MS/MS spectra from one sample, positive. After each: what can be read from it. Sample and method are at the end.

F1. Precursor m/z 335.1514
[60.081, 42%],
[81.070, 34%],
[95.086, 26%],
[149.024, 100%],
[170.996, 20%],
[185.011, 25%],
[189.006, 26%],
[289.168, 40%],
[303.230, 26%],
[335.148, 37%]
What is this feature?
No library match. Formula: undetermined. Fragments with one fitting formula: 95.086 C7H11+, 81.070 C6H9+, 60.081 C3H10N+. Observed at 659 s. Collision energy 35.

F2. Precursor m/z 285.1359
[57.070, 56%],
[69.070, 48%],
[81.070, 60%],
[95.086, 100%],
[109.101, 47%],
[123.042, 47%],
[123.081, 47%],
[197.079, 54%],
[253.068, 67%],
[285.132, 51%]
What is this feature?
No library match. Formula: undetermined. Fragments with one fitting formula: 123.081 C8H11O+, 109.101 C8H13+, 95.086 C7H11+, 81.070 C6H9+, 69.070 C5H9+, 57.070 C4H9+. The spectrum may be mixed. Observed at 660 s. Collision energy 35.

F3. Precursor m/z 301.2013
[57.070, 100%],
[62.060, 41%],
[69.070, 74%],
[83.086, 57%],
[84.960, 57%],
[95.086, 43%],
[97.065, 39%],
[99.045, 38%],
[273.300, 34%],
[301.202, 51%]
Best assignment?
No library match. Formula: undetermined. Fragments with one fitting formula: 99.045 C5H7O2+, 97.065 C6H9O+, 95.086 C7H11+, 83.086 C6H11+, 69.070 C5H9+, 62.060 C2H8NO+, 57.070 C4H9+. The spectrum may be mixed. Observed at 659 s. Collision energy 35.

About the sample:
Acquired on: Thermo Orbitrap ID-X tribrid
Study design: Plasma metabolomics of adult COVID-19 patients to find metabolite changes linked to disease severity (non-severe outpatients versus severe hospitalized patients).
Run type: pooled QC
This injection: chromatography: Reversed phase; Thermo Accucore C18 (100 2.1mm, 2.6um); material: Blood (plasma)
Study: Metabolomics of COVID patients
Accession: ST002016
